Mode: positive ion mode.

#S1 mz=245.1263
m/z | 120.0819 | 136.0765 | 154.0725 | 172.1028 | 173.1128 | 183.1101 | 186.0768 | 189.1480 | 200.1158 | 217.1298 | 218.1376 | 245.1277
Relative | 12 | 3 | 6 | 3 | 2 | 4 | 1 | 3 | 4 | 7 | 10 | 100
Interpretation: Tentative composition C14H17N2O2+. This scan alone may not settle the call. RT 164 s.

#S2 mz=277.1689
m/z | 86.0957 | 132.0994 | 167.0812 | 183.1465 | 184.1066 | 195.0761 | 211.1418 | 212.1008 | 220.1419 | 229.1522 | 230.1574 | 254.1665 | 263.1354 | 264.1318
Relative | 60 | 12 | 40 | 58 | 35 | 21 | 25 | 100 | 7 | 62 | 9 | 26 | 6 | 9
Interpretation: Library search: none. No confident formula. Small ions: 86.0957 C5H12N+. Commonly read as 86.0957 (leucine or isoleucine immonium), though other structures fit. RT 161 s.

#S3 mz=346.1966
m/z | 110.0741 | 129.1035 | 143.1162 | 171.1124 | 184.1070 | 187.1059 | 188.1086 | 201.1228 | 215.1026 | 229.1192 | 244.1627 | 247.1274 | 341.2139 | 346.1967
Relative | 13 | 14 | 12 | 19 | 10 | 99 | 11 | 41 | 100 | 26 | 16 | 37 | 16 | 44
annotation | - | C6H13N2O+ | C7H15N2O+ | C8H15N2O2+ (loss of C7H13NO4) | C8H14N3O2+ (loss of C7H14O4) | C8H15N2O3+ (loss of C7H13NO3) | - | C9H17N2O3+ (loss of C6H11NO3) | C9H15N2O4+ (loss of C6H13NO2) | C10H17N2O4+ (loss of C5H11NO2) | C11H22N3O3+ (loss of C4H6O3) | C10H19N2O5+ (loss of C5H9NO) | - | C15H28N3O6+ (precursor)
Interpretation: Tentative composition C15H28N3O6+. RT 135 s.
Possible structures for C15H27N3O6 [M+H]+ (probability): 0.14 Val-Asp-Leu, CC(C)CC(NC(=O)C(CC(=O)O)NC(=O)C(N)C(C)C)C(=O)O; 0.12 Val-Asp-Ile, CCC(C)C(NC(=O)C(CC(=O)O)NC(=O)C(N)C(C)C)C(=O)O; 0.74 not listed

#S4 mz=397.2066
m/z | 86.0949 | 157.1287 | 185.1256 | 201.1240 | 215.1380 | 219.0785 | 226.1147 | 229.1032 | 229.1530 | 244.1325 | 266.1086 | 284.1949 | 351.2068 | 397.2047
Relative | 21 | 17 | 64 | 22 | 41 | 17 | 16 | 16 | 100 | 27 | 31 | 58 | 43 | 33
annotation | C5H12N+ | - | - | C9H17N2O3+ (loss of C9H12N2O3) | C10H19N2O3+ (loss of C8H10N2O3) | - | - | - | C11H21N2O3+ (loss of C7H8N2O3) | C15H18NO2+ (loss of C3H11N3O4) | - | C14H26N3O3+ (loss of C4H3NO3) | - | -
Interpretation: Ion C18H29N4O6+, likely [M+H]+ of C18H28N4O6; structure open. This scan alone may not settle the call. RT 152 s.

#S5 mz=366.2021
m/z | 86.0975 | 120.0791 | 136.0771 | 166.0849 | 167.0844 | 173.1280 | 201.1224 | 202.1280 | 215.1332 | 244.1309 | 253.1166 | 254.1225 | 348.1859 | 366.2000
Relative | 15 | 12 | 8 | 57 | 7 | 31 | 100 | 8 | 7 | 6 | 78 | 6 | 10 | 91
annotation | C5H12N+ | C8H10N+ | C8H10NO+ | C9H12NO2+ | C13H11+ (loss of C5H17N3O5) | C8H17N2O2+ (loss of C10H11NO3) | C9H17N2O3+ (loss of C9H11NO2) | - | - | - | C12H17N2O4+ (loss of C6H11NO) | - | - | C18H28N3O5+ (precursor)
Interpretation: [M+H]+ of C18H27N3O5; a weak lead is Leu-Ser-Phe, CC(C)CC(N)C(=O)NC(CO)C(=O)NC(Cc1ccccc1)C(=O)O or something close to it. Likely class: Polypeptides. RT 147 s.
Possible structures for C18H27N3O5 [M+H]+ (probability): 0.31 Leu-Ser-Phe, CC(C)CC(N)C(=O)NC(CO)C(=O)NC(Cc1ccccc1)C(=O)O; 0.10 Ile-Ser-Phe, CCC(C)C(N)C(=O)NC(CO)C(=O)NC(Cc1ccccc1)C(=O)O; 0.59 not listed

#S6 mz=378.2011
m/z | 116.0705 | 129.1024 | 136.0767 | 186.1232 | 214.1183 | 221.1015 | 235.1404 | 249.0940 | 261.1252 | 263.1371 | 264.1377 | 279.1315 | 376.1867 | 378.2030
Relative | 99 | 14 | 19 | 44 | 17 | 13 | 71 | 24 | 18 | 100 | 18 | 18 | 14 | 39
annotation | C5H10NO2+ | C6H13N2O+ | C8H10NO+ | C8H16N3O2+ (loss of C11H12O3) | C9H16N3O3+ (loss of C10H12O2) | - | - | - | - | C14H19N2O3+ (loss of C5H9NO2) | - | C14H19N2O4+ (loss of C5H9NO) | - | C19H28N3O5+ (precursor)
Interpretation: Tentative composition C19H28N3O5+. This scan alone may not settle the call. RT 119 s.
Possible structures for C19H27N3O5 [M+H]+ (probability): 0.13 Tyr-Val-Pro, CC(C)C(NC(=O)C(N)Cc1ccc(O)cc1)C(=O)N1CCCC1C(=O)O; 0.12 Val-Tyr-Pro, CC(C)C(N)C(=O)NC(Cc1ccc(O)cc1)C(=O)N1CCCC1C(=O)O; 0.75 not listed

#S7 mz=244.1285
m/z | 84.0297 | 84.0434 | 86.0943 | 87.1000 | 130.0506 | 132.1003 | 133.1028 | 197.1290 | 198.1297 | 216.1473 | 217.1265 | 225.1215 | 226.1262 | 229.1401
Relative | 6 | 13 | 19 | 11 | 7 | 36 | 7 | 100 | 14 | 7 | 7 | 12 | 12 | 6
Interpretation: Tentative composition C10H18N3O4+. This scan alone may not settle the call. RT 136 s.

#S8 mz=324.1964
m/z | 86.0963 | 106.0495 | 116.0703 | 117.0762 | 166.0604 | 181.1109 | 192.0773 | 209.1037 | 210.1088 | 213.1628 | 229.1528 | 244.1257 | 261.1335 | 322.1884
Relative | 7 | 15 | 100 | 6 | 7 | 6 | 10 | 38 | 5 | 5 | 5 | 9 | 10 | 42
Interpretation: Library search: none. No confident formula. Small ions: 116.0703 C5H10NO2+, 106.0495 C3H8NO3+, 86.0963 C5H12N+. RT 167 s.

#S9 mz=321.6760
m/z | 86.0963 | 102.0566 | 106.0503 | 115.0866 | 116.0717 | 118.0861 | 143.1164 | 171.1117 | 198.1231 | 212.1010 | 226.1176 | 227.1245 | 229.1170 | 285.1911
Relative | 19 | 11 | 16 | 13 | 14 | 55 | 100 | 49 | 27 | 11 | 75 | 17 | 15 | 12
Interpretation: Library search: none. No confident formula. Small ions: 118.0861 C5H12NO2+, 116.0717 C5H10NO2+, 115.0866 C5H11N2O+, 102.0566 C4H8NO2+, 86.0963 C5H12N+. Commonly read as 86.0963 (leucine or isoleucine immonium), though other structures fit. RT 151 s.

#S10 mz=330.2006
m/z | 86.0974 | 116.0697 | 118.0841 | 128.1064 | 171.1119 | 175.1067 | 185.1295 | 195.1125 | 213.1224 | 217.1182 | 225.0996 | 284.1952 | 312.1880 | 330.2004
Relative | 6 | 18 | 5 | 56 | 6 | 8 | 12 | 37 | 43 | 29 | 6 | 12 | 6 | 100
annotation | C5H12N+ | C5H10NO2+ | - | C7H14NO+ | C8H15N2O2+ (loss of C7H13NO3) | C7H15N2O3+ (loss of C8H13NO2) | C9H17N2O2+ (loss of C6H11NO3) | C10H15N2O2+ (loss of C5H13NO3) | C10H17N2O3+ (loss of C5H11NO2) | C9H17N2O4+ (loss of C6H11NO) | - | C14H26N3O3+ (loss of CH2O2) | C15H26N3O4+ (loss of H2O) | C15H28N3O5+ (precursor)
Interpretation: Tentative composition C15H28N3O5+. RT 158 s.

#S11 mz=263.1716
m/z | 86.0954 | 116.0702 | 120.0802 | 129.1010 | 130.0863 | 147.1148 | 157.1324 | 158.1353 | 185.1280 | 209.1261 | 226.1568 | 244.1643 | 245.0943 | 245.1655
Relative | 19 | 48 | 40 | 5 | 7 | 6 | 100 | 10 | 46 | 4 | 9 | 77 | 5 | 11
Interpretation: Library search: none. No confident formula. Small ions: 116.0702 C5H10NO2+, 86.0954 C5H12N+. Commonly read as 86.0954 (leucine or isoleucine immonium), though other structures fit. RT 122 s.

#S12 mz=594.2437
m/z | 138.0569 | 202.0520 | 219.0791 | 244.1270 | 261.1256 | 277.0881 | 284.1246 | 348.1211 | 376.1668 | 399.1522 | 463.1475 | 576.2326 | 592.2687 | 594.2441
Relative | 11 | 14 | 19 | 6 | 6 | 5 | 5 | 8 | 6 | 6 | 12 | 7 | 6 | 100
annotation | - | C8H12NO3S+ | - | - | - | - | - | - | - | - | - | C23H38N5O10S+ (loss of H2O) | - | C23H40N5O11S+ (precursor)
Interpretation: Ion C23H40N5O11S+, likely [M+H]+ of C23H39N5O11S; structure open. This scan alone may not settle the call. RT 116 s.

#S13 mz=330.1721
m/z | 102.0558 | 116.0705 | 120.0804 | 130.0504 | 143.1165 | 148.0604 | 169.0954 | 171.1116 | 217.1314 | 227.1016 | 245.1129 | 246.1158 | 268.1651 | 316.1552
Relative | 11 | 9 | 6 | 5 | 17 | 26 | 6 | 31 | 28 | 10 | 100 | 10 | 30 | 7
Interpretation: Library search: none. No confident formula. Small ions: 116.0705 C5H10NO2+, 102.0558 C4H8NO2+. RT 164 s.

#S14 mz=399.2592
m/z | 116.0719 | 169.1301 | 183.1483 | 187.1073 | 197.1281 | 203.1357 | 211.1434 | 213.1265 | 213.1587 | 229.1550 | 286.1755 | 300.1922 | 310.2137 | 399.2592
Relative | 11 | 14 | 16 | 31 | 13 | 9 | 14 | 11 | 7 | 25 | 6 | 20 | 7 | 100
annotation | C5H10NO2+ | - | C10H19N2O+ | C8H15N2O3+ | C10H17N2O2+ | - | C11H19N2O2+ (loss of C8H16N2O3) | C15H17O+ (loss of C4H18N4O4) | C11H21N2O2+ (loss of C8H14N2O3) | C11H21N2O3+ (loss of C8H14N2O2) | C13H24N3O4+ (loss of C6H11NO) | C14H26N3O4+ (loss of C5H9NO) | C16H28N3O3+ (loss of C3H7NO2) | C19H35N4O5+ (precursor)
Interpretation: Ion C19H35N4O5+, likely [M+H]+ of C19H34N4O5; structure open. Likely class: Polypeptides. This scan alone may not settle the call. RT 135 s.

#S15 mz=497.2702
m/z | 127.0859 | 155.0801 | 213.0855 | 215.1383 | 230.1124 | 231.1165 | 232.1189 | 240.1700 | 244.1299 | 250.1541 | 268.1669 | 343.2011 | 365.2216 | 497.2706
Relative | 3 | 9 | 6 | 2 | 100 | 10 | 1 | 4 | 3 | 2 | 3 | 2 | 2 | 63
annotation | - | - | - | - | C9H16N3O4+ | - | - | - | - | - | - | - | - | C22H37N6O7+ (precursor)
Interpretation: [M+H]+ of C22H36N6O7; a weak lead is CCC(C)C(NC(=O)C1CCCN1C(=O)CN)C(=O)N1CCCC1C(=O)NC(CC(N)=O)C(=O)O or something close to it. Likely class: Polypeptides. RT 124 s.
Possible structures for C22H36N6O7 [M+H]+ (probability): 0.30 CCC(C)C(NC(=O)C1CCCN1C(=O)CN)C(=O)N1CCCC1C(=O)NC(CC(N)=O)C(=O)O; 0.10 CC(C)CC(NC(=O)C1CCCN1C(=O)CN)C(=O)N1CCCC1C(=O)NC(CC(N)=O)C(=O)O (in silico); 0.60 not listed

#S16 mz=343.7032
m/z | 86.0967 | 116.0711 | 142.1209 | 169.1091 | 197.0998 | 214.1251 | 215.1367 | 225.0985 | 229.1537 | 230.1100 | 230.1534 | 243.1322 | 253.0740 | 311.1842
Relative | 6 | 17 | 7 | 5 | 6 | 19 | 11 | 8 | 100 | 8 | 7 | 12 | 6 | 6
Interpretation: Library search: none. No confident formula. Small ions: 116.0711 C5H10NO2+, 86.0967 C5H12N+. RT 174 s.

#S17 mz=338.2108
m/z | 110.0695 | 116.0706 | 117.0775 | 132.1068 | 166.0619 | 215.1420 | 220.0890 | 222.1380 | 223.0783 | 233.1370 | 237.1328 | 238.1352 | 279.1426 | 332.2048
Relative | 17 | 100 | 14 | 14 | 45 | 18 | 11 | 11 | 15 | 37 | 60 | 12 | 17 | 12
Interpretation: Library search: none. No confident formula. Small ions: 116.0706 C5H10NO2+. RT 181 s.

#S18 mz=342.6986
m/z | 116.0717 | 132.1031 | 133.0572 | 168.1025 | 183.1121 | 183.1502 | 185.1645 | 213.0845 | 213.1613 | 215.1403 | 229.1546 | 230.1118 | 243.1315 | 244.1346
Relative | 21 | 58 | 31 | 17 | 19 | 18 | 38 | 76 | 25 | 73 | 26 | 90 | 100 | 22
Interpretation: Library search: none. No confident formula. Small ions: 116.0717 C5H10NO2+. RT 167 s.

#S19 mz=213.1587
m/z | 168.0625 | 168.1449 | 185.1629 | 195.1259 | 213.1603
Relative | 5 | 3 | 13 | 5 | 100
annotation | - | - | C10H21N2O+ (loss of CO) | - | C11H21N2O2+ (precursor)
Interpretation: Ion C11H21N2O2+, likely [M+H]+ of C11H20N2O2; structure open. This scan alone may not settle the call. RT 178 s.

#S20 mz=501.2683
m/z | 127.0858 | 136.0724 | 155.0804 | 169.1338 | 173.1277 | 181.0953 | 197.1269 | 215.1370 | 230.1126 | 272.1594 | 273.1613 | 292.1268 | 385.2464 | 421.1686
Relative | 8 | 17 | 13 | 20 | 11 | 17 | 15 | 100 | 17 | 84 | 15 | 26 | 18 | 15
annotation | C6H11N2O+ | C3H10N3O3+ | C7H11N2O2+ | C9H17N2O+ | C8H17N2O2+ | - | - | - | C9H16N3O4+ | C12H22N3O4+ | - | - | C18H33N4O5+ (loss of C3H4N2O3) | -
Interpretation: Tentative composition C21H37N6O8+. This scan alone may not settle the call. RT 182 s.

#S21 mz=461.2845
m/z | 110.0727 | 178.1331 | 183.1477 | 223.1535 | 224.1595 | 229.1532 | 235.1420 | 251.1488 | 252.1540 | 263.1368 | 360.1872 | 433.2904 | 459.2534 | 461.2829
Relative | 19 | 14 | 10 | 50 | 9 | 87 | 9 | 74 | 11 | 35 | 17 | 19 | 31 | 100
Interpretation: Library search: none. No confident formula. Neutral losses: CO to 433.2904. RT 160 s.

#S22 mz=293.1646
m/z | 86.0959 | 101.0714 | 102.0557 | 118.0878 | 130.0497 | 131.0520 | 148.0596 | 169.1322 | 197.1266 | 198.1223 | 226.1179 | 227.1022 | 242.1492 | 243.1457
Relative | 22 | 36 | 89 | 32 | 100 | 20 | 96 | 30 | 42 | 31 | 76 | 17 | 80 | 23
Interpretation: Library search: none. No confident formula. Small ions: 118.0878 C5H12NO2+, 102.0557 C4H8NO2+, 101.0714 C4H9N2O+, 86.0959 C5H12N+. Commonly read as 86.0959 (leucine or isoleucine immonium), though other structures fit. RT 140 s.

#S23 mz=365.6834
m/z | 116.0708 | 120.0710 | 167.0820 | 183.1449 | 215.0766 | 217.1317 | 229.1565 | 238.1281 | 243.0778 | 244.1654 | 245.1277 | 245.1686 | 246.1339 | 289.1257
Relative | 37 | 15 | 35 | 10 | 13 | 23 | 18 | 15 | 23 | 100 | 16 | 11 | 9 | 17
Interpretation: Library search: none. No confident formula. Small ions: 116.0708 C5H10NO2+. RT 175 s.

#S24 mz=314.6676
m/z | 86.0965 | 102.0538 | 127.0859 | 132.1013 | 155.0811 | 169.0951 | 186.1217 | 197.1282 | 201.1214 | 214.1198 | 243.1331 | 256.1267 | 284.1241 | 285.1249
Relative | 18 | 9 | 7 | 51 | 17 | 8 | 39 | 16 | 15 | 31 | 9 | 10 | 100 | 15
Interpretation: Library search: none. No confident formula. Small ions: 102.0538 C4H8NO2+, 86.0965 C5H12N+. Commonly read as 86.0965 (leucine or isoleucine immonium), though other structures fit. RT 146 s.

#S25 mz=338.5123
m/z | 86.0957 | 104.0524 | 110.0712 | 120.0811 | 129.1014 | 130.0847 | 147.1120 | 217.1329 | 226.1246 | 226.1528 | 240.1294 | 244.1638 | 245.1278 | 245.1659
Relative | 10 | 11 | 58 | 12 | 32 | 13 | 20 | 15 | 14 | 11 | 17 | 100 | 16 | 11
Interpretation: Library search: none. No confident formula. Small ions: 86.0957 C5H12N+. RT 126 s.

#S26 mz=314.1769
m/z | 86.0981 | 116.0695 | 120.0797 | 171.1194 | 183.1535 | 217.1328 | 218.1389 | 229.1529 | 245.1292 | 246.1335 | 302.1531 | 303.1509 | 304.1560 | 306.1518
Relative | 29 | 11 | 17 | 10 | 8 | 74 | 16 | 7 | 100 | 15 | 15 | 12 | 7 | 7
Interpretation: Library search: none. No confident formula. Small ions: 116.0695 C5H10NO2+, 86.0981 C5H12N+. Commonly read as 86.0981 (leucine or isoleucine immonium), though other structures fit. RT 185 s.

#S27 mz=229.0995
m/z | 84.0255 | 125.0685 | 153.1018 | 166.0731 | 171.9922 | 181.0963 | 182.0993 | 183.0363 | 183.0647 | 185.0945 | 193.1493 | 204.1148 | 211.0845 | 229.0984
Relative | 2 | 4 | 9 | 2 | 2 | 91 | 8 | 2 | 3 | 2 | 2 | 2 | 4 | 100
annotation | - | - | C8H13N2O+ (loss of C2H4OS) | - | - | C9H13N2O2+ (loss of CH4S) | - | - | - | - | - | - | - | C10H17N2O2S+ (precursor)
Interpretation: Ion C10H17N2O2S+, likely [M+H]+ of C10H16N2O2S; structure open. This scan alone may not settle the call. RT 129 s.
Possible structures for C10H16N2O2S [M+H]+ (probability): 0.31 cyclo(methionylpropyl), CSCCC1NC(=O)C2CCCN2C1=O; 0.69 not listed

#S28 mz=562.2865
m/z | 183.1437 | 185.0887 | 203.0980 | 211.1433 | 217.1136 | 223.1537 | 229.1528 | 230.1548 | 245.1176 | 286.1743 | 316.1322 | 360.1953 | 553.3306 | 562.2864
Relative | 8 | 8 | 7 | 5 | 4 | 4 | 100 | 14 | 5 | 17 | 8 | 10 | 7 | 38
annotation | - | - | - | C11H19N2O2+ | - | - | C11H21N2O3+ | - | - | - | C13H22N3O4S+ | - | - | C24H44N5O8S+ (precursor)
Interpretation: Ion C24H44N5O8S+, likely [M+H]+ of C24H43N5O8S; structure open. RT 161 s.

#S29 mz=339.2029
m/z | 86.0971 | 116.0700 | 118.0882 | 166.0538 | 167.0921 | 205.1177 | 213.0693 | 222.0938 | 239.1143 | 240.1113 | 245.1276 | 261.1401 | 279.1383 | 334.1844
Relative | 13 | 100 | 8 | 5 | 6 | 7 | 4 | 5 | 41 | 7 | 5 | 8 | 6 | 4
annotation | C5H12N+ | C5H10NO2+ | - | - | C7H11N4O+ (loss of C9H16O3) | C8H17N2O4+ (loss of C8H10N2) | - | - | C10H15N4O3+ (loss of C6H12O) | C14H14N3O+ (loss of C2H13NO3) | C14H17N2O2+ (loss of C2H10N2O2) | - | - | -
Interpretation: Tentative composition C16H27N4O4+. RT 167 s.

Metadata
Species: Staphylococcus epidermidis
Instrument: maXis
Preparation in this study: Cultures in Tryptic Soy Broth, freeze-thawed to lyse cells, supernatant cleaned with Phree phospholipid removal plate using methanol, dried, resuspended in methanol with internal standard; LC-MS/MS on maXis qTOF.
Extract: methanol
Setting: healthy human skin isolate
Medium: Tryptic Soy Broth
Material: bacterial culture supernatant extract
Dataset: Staphylococcus healthy skin isolates
